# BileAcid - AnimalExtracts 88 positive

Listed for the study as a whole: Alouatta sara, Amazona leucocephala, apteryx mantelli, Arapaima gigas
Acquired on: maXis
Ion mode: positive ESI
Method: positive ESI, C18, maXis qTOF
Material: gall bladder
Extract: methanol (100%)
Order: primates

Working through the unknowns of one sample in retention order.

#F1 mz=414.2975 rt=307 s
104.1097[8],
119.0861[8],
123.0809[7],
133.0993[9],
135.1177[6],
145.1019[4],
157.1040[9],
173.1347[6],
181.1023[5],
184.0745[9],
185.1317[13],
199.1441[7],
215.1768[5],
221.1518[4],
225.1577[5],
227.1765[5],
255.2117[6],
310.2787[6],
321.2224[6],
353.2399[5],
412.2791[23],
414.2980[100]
Low-mass fragments fit 123.0809 C8H11O+.

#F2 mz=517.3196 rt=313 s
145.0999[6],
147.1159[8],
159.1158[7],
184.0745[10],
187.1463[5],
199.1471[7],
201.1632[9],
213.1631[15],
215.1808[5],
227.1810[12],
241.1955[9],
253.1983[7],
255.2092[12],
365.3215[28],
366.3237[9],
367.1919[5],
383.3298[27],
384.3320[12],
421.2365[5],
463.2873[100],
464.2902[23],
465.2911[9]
Ion formula probably C27H49O7S+. This scan alone may not settle the call.

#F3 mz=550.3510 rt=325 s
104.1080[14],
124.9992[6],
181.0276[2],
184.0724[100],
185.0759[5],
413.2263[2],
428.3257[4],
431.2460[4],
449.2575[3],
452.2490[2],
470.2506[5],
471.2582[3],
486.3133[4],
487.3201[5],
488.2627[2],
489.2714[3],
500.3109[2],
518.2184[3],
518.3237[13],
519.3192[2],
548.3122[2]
Ion C27H53NO8P+, likely [M+H]+ of C27H52NO8P; structure open. This scan alone may not settle the call.
Peaks:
- 518.3237 C26H49NO7P+ (loss of CH4O)
- 124.9992 C2H6O4P+
- 104.1080 C5H14NO+

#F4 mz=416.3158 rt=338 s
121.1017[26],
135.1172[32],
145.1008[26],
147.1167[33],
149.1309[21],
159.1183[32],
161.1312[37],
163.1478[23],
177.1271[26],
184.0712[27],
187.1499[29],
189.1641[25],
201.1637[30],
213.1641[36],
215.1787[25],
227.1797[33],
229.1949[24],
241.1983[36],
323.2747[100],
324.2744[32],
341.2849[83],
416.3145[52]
The ion is C26H42NO3+.
Peaks:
- 416.3145 C26H42NO3+ (precursor)
- 341.2849 C24H37O+ (loss of C2H5NO2)
- 229.1949 C17H25+
- 227.1797 C17H23+
- 215.1787 C16H23+
- 213.1641 C16H21+
- 201.1637 C15H21+
- 189.1641 C14H21+
- 177.1271 C12H17O+
- 163.1478 C12H19+
- 147.1167 C11H15+
- 145.1008 C11H13+
- 135.1172 C10H15+
- 121.1017 C9H13+

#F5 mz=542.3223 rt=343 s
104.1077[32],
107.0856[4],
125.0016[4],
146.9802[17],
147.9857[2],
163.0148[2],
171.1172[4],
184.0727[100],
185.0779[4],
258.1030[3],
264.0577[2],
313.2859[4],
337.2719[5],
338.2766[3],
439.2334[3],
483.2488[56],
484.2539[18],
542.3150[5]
Ion formula probably C26H50NNaO7P+. Class: Glycerophospholipids.
Peaks:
- 483.2488 C23H41NaO7P+ (loss of C3H9N)
- 337.2719 C19H38NaO3+
- 104.1077 C5H14NO+

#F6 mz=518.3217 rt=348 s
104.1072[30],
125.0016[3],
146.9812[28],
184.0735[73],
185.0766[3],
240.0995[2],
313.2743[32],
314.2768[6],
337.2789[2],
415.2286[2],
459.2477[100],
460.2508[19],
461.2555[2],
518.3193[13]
Likely the lipid LPC 16:0 (C24H50NO7P, [M+Na]+).
Peaks:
- 518.3193 C24H50NNaO7P+ (precursor)
- 459.2477 C21H41NaO7P+ (loss of C3H9N)
- 313.2743 C19H37O3+
- 146.9812 C2H5NaO4P+
- 104.1072 C5H14NO+

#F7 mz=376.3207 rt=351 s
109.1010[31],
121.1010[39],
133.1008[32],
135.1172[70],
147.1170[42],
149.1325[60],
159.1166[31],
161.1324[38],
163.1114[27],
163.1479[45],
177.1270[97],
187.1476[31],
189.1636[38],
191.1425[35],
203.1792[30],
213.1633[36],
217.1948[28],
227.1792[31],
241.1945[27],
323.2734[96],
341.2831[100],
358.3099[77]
[M+H]+ of C24H41NO2; a weak lead is CC(CCC(N)=O)C1CCC2C3CCC4CC(O)CCC4(C)C3CCC12C or something close to it. Class: Steroids and steroid derivatives.
Peaks:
- 358.3099 C24H40NO+ (loss of H2O)
- 341.2831 C24H37O+ (loss of H2O + NH3)
- 323.2734 C24H35+ (loss of 2 H2O + NH3)
- 217.1948 C16H25+
- 203.1792 C15H23+
- 191.1425 C13H19O+
- 189.1636 C14H21+
- 187.1476 C14H19+
- 177.1270 C12H17O+
- 163.1479 C12H19+
- 163.1114 C11H15O+
- 161.1324 C12H17+
- 159.1166 C12H15+
- 149.1325 C11H17+
- 147.1170 C11H15+
- 135.1172 C10H15+
- 133.1008 C10H13+
- 121.1010 C9H13+
- 109.1010 C8H13+
Candidates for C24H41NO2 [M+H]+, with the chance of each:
- CC(CCC(N)=O)C1CCC2C3CCC4CC(O)CCC4(C)C3CCC12C, p=36%
- CC(CCC(N)=O)C1CCC2C3C(O)CC4CCCCC4(C)C3CCC12C, p=13%
- none of these, p=51%

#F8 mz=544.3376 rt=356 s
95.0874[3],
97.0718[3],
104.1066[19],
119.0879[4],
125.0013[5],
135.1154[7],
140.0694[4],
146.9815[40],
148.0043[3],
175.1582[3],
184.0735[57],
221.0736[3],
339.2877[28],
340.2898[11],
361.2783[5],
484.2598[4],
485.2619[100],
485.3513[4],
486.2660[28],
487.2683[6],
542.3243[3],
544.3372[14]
The ion is C26H52NNaO7P+. Class: Glycerophospholipids.
Peaks:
- 544.3372 C26H52NNaO7P+ (precursor)
- 339.2877 C19H40NaO3+
- 146.9815 C2H5NaO4P+
- 104.1066 C5H14NO+
